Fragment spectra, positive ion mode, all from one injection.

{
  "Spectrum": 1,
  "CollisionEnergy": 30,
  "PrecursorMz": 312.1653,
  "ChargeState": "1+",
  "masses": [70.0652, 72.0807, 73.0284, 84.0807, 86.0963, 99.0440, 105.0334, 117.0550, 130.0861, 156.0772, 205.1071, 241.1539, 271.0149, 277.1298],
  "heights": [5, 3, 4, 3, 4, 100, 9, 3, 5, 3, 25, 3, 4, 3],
  "label": ["", "", "C3H5O2+", "", "", "C5H7O2+", "C7H5O+", "", "", "", "C9H17O5+", "", "", ""]
}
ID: Ion formula probably C12H26NO8+. The call may need more than this one scan. RT 150 s.
Structure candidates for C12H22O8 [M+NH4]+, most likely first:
0.13 O=COCCOCCOCCOCCOCCOC=O (in silico)
0.87 other

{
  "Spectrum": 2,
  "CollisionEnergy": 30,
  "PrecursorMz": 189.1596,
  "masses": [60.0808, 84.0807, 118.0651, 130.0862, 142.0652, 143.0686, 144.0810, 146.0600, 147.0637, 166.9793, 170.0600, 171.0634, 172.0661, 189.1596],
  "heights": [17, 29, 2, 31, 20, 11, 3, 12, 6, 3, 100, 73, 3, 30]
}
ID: The ion is C9H21N2O2+. Much of the strong signal is not assigned to this ion. The spectrum may be mixed. RT 148 s.

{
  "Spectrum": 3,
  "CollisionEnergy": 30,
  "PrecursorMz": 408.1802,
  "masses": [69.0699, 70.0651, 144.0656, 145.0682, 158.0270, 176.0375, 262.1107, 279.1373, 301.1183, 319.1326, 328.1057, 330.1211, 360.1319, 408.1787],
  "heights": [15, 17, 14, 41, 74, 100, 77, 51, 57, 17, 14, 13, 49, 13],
  "label": ["C5H9+", "C4H8N+", "C6H10NO3+", "C7H13OS+", "C6H8NO2S+", "C6H10NO3S+", "C11H20NO4S+", "C11H23N2O4S+", "", "C13H23N2O5S+ loss of C3H7NO2", "", "", "", "precursor"]
}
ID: Ion formula probably C16H30N3O7S+. RT 146 s.

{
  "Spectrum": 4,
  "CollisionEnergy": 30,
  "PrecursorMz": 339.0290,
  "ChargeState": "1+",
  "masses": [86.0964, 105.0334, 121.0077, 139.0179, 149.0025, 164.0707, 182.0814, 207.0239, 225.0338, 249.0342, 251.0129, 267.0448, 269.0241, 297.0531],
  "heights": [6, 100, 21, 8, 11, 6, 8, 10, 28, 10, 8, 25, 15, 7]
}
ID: By mass alone: 86.0964 C5H12N+. Candidate ion formulas, none certain: C13H13N2O5P2+, score 0.08. RT 148 s.

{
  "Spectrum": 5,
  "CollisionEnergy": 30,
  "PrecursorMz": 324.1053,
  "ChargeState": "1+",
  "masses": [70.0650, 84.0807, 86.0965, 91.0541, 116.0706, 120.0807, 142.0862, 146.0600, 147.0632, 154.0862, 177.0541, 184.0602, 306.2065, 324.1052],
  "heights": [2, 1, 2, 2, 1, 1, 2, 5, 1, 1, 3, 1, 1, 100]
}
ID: By mass alone: 154.0862 C8H12NO2+, 142.0862 C7H12NO2+, 120.0807 C8H10N+, 116.0706 C5H10NO2+, 91.0541 C7H7+, 86.0965 C5H12N+, 84.0807 C5H10N+, 70.0650 C4H8N+. Commonly read as 120.0807 (phenylalanine immonium), 91.0541 (benzyl or tropylium), 86.0965 (leucine or isoleucine immonium), though other structures fit. Candidate ion formulas, none certain: C13H19NNaO7+, score 0.35. RT 153 s.

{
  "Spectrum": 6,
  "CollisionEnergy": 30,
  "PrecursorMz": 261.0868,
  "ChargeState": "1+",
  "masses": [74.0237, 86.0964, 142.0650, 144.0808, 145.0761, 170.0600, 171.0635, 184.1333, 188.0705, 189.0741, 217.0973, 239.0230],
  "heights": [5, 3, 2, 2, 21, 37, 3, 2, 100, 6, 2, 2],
  "label": ["C2H4NO2+", "", "", "", "C9H9N2+", "C11H8NO+ loss of C2H5NO3", "", "", "C11H10NO2+ loss of C2H3NO2", "", "", ""]
}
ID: [M+H]+ of C13H12N2O4, probably O=C(O)C1Cc2c([nH]c3ccccc23)C(C(=O)O)N1. RT 152 s.
Structure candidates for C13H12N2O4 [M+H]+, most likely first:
0.72 O=C(O)C1Cc2c([nH]c3ccccc23)C(C(=O)O)N1
0.28 other

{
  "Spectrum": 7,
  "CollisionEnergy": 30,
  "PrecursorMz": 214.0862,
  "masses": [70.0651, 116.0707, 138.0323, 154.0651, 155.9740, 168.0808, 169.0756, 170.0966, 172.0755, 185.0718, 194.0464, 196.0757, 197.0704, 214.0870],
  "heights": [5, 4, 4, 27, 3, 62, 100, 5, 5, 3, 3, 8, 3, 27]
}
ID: Ion formula probably C13H12NO2+. This ion alone may not settle the call. RT 152 s.

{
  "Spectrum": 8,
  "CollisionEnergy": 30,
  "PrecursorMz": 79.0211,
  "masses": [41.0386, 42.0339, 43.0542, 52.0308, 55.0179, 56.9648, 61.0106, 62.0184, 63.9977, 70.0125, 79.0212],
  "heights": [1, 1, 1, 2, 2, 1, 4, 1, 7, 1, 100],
  "label": ["", "", "", "", "", "", "C2H5S+ loss of H2O", "", "", "", "precursor"]
}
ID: [M+H]+ of C2H6OS, probably Dimethyl sulfoxide, C[S+](C)[O-]. RT 151 s.
Structure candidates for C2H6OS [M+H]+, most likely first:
0.83 Dimethyl sulfoxide, C[S+](C)[O-]
0.09 2-Mercaptoethanol, OCCS
0.08 other

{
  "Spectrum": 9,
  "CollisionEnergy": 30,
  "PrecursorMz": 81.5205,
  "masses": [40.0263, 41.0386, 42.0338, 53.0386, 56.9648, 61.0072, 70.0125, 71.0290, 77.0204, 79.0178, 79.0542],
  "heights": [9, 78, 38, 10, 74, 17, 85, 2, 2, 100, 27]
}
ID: Unassigned. RT 149 s.

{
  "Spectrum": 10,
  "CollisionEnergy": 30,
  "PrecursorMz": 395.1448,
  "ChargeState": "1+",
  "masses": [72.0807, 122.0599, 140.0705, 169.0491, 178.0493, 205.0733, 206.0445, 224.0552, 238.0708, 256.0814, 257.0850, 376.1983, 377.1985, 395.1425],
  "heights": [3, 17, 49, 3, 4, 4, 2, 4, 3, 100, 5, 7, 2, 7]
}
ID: By mass alone: 140.0705 C7H10NO2+, 122.0599 C7H8NO+. Candidate ion formulas, none certain: C18H23N2O8+, score 0.49. RT 147 s.

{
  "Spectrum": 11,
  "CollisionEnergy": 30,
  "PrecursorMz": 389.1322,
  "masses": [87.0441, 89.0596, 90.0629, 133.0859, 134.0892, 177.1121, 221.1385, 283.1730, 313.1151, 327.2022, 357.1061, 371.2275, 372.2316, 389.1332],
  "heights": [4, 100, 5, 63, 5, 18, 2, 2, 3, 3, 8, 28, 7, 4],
  "label": ["", "C4H9O2+", "", "C6H13O3+", "", "C8H17O4+", "", "", "", "", "C16H18N2NaO6+ loss of CH4O", "", "", "precursor"]
}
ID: Likely formula C17H22N2O7 ([M+Na]+, ion C17H22N2NaO7+). This ion alone may not settle the call. The spectrum may be mixed. RT 151 s.

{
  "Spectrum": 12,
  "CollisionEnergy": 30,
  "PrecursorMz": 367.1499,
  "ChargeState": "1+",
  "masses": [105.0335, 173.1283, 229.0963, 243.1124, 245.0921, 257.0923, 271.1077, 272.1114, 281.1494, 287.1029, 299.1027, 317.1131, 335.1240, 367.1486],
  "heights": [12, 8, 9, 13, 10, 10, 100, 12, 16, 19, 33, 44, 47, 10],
  "label": ["C7H5O+", "C8H17N2O2+", "C13H13N2O2+", "C14H15N2O2+", "C13H13N2O3+", "C14H13N2O3+", "C15H15N2O3+ loss of C2H8O4", "", "C14H21N2O4+ loss of C3H2O3", "C15H15N2O4+ loss of C2H8O3", "C16H15N2O4+ loss of CH8O3", "C16H17N2O5+ loss of CH6O2", "C16H19N2O6+ loss of CH4O", "precursor"]
}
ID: Likely formula C17H22N2O7 ([M+H]+, ion C17H23N2O7+). RT 151 s.

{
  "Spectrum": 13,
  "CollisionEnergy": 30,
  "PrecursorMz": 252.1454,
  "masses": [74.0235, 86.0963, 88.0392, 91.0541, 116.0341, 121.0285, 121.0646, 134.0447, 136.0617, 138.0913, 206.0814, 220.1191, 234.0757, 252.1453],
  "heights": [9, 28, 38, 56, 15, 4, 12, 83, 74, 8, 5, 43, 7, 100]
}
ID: Precursor loses CH4O to 220.1191. By mass alone: 136.0617 C5H6N5+, 91.0541 C7H7+, 88.0392 C3H6NO2+, 86.0963 C5H12N+, 74.0235 C2H4NO2+. Commonly read as 136.0617 (protonated adenine), 91.0541 (benzyl or tropylium), 86.0963 (leucine or isoleucine immonium), though other structures fit. The spectrum may be mixed. RT 149 s.

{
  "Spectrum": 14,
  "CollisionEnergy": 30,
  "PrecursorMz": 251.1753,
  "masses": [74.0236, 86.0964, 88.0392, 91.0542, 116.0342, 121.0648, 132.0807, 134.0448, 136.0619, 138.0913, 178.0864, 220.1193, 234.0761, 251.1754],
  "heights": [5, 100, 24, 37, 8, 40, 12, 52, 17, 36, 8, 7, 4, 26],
  "label": ["C2H4NO2+", "C5H12N+", "C3H6NO2+", "C7H7+", "", "C8H9O+", "C9H10N+", "", "", "C8H12NO+", "C10H12NO2+ loss of C4H11N", "", "", "precursor"]
}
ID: Likely formula C14H22N2O2 ([M+H]+, ion C14H23N2O2+). RT 151 s.

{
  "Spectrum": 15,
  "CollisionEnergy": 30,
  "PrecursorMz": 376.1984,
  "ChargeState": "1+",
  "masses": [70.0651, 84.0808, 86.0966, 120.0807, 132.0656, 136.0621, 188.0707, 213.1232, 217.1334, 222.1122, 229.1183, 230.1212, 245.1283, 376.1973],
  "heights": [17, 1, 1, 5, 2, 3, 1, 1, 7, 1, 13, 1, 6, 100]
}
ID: By mass alone: 136.0621 C5H6N5+, 132.0656 C5H10NO3+, 120.0807 C8H10N+, 70.0651 C4H8N+. Commonly read as 136.0621 (protonated adenine), 120.0807 (phenylalanine immonium), 70.0651 (proline immonium), though other structures fit. Candidate ion formulas, none certain: C18H26N5O4+, score 0.11. RT 146 s.

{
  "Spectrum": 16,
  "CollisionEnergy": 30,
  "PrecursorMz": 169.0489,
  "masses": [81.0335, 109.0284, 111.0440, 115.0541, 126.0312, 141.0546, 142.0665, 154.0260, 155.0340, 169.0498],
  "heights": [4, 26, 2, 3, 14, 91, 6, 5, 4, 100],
  "label": ["", "C6H5O2+ loss of C2H4O2", "", "", "C6H6O3+•", "C7H9O3+ loss of CO", "", "", "C7H7O4+ loss of CH2", "precursor"]
}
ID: Likely formula C8H8O4 ([M+H]+, ion C8H9O4+). RT 145 s.
Structure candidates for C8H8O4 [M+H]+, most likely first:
0.30 2,6-Dimethoxyquinone, COC1=CC(=O)C=C(OC)C1=O
0.17 2,5-Dimethoxy-1,4-benzoquinone, COC1=CC(=O)C(OC)=CC1=O
0.09 4,5-dimethoxycyclohexa-3,5-diene-1,2-dione, COC1=CC(=O)C(=O)C=C1OC
0.05 3,5-dimethoxycyclohexa-3,5-diene-1,2-dione, COC1=CC(=O)C(=O)C(OC)=C1
0.39 other

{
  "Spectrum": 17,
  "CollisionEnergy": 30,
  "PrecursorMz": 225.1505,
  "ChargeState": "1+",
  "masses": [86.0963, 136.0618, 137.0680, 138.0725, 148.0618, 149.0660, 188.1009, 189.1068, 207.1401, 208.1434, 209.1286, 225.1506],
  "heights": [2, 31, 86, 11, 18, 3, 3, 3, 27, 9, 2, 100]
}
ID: Precursor loses H2O to 207.1401. RT 149 s.

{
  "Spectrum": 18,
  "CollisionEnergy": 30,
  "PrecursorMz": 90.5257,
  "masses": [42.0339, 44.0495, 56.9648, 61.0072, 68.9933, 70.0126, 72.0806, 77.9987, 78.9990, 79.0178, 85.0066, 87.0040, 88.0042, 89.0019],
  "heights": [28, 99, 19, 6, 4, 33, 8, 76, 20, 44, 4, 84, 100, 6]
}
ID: No confident match or formula. The spectrum may be mixed. RT 154 s.

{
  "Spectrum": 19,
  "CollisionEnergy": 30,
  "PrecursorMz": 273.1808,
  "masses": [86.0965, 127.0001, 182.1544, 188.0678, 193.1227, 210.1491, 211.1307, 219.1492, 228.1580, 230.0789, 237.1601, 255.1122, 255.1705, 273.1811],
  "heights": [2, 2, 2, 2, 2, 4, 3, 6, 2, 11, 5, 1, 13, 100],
  "label": ["C5H12N+", "", "C11H20NO+ loss of C2H5NO3", "", "C12H17O2+ loss of CH8N2O2", "C12H20NO2+ loss of CH5NO2", "", "C13H19N2O+ loss of 3 H2O", "", "", "C13H21N2O2+ loss of 2 H2O", "", "C13H23N2O3+ loss of H2O", "precursor"]
}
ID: Ion formula probably C13H25N2O4+. The call may need more than this one scan. RT 154 s.

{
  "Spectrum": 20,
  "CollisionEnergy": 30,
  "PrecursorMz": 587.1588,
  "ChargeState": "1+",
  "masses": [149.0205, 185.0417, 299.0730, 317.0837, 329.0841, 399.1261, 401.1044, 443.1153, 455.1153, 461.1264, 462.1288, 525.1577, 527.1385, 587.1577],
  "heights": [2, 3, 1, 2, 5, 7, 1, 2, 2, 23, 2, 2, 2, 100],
  "label": ["C6H6NaO3+", "C6H10NaO5+", "C11H16NaO8+", "C11H18NaO9+", "C12H18NaO9+", "C16H24NaO10+", "C15H22NaO11+", "C17H24NaO12+", "C18H24NaO12+", "C17H26NaO13+", "", "C22H30NaO13+ loss of CH2O3", "", "precursor"]
}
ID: Tentatively Cc1occc(=O)c1OC1OC(COC(=O)CC(C)(O)CC(=O)O)C(O)C(O)C1OC1OCC(O)(CO)C1O or a related isomer (C23H32O16, [M+Na]+). RT 152 s.
Structure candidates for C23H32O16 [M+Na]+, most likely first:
0.67 Cc1occc(=O)c1OC1OC(COC(=O)CC(C)(O)CC(=O)O)C(O)C(O)C1OC1OCC(O)(CO)C1O
0.33 other

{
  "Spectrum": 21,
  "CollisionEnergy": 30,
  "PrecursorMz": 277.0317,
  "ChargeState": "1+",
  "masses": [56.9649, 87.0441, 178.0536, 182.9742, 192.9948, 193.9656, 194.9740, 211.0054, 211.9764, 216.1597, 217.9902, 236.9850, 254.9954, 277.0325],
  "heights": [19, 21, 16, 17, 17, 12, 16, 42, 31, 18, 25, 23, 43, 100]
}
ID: By mass alone: 87.0441 C4H7O2+. RT 151 s.

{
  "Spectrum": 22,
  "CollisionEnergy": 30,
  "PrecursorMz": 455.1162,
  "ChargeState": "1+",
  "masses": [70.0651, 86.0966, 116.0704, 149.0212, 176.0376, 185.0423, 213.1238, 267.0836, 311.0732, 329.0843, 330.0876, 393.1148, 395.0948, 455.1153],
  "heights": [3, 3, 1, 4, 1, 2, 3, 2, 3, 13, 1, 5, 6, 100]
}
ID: Precursor loses C2H4O2 to 395.0948. By mass alone: 116.0704 C5H10NO2+, 86.0966 C5H12N+, 70.0651 C4H8N+. Commonly read as 86.0966 (leucine or isoleucine immonium), 70.0651 (proline immonium), though other structures fit. RT 153 s.

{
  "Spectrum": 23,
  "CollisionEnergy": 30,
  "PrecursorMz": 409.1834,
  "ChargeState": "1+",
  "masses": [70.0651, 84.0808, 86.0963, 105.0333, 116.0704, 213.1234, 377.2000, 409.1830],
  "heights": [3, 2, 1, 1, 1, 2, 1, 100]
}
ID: By mass alone: 116.0704 C5H10NO2+, 86.0963 C5H12N+, 84.0808 C5H10N+, 70.0651 C4H8N+. Commonly read as 86.0963 (leucine or isoleucine immonium), 84.0808 (lysine or pipecolate immonium), 70.0651 (proline immonium), though other structures fit. RT 152 s.

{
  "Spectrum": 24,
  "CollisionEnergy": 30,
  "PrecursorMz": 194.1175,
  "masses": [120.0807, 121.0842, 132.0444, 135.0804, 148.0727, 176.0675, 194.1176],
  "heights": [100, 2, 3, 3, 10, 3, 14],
  "label": ["C8H10N+ phenylalanine immonium", "", "", "", "", "", "precursor"]
}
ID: [M+H]+ of C11H15NO2, probably Ethyl L-phenylalanate, CCOC(=O)C(N)Cc1ccccc1. The spectrum may be mixed. RT 149 s.
Structure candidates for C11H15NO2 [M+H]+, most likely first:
0.79 Ethyl L-phenylalanate, CCOC(=O)C(N)Cc1ccccc1
0.21 other

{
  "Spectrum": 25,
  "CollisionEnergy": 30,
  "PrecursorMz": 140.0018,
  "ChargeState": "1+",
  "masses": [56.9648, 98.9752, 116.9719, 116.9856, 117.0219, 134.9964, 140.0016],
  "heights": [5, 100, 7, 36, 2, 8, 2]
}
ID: Likely inorganic or metal-containing ion. RT 147 s.

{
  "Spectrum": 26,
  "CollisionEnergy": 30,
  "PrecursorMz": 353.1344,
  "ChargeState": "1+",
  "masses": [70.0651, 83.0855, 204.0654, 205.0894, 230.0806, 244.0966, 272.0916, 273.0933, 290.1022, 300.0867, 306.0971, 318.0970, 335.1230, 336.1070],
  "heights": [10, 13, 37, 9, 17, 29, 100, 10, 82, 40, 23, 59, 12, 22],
  "label": ["C4H8N+", "C6H11+", "C11H10NO3+", "", "C13H12NO3+", "C14H14NO3+", "C15H14NO4+ loss of CH7NO3", "", "C15H16NO5+ loss of CH5NO2", "C16H14NO5+ loss of 2 H2O + NH3", "C15H16NO6+ loss of CH5NO", "C16H16NO6+ loss of H2O + NH3", "C16H19N2O6+ loss of H2O", "C16H18NO7+ loss of NH3"]
}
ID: Ion formula probably C16H21N2O7+. RT 146 s.

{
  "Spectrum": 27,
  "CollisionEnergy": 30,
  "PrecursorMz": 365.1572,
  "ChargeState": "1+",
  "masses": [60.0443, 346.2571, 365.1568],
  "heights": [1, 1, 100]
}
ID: The ion is C14H30KO8+. This ion alone may not settle the call. RT 146 s.

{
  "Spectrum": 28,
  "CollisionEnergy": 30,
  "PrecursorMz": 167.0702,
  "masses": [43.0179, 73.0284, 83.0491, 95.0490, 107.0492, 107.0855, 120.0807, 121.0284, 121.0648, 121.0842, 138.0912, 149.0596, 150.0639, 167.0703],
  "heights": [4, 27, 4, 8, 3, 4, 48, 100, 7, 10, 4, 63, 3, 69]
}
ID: Precursor loses H2O to 149.0596, C2H6O to 121.0284. By mass alone: 121.0648 C8H9O+, 95.0490 C6H7O+, 73.0284 C3H5O2+. RT 149 s.

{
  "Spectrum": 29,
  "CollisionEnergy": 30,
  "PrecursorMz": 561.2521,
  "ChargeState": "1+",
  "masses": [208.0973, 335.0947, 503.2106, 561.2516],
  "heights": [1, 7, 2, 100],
  "label": ["", "C11H20NaO10+", "", "precursor"]
}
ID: Likely formula C24H42O13 ([M+Na]+, ion C24H42NaO13+). This ion alone may not settle the call. RT 152 s.

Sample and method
Organism: Medicago sativa (alfalfa silage)
Instrument: Thermo Orbitrap Exploris 120
Study design: Alfalfa silage was prepared with or without a Lactiplantibacillus plantarum BX62 inoculant and analysed by untargeted metabolomics. The study asks whether inoculation changes silage flavonoid content, which is linked to higher milk fat in goats fed the silage.
Run details: method: positive mode; treatment: Lactiplantibacillus plantarum BX62 inoculation; material: alfalfa silage; chromatography: Reversed phase; Phenomenex Kinetex HILIC (50 x 2.1 mm, 2.6 μm); sample source: BX62 Silage
Dataset: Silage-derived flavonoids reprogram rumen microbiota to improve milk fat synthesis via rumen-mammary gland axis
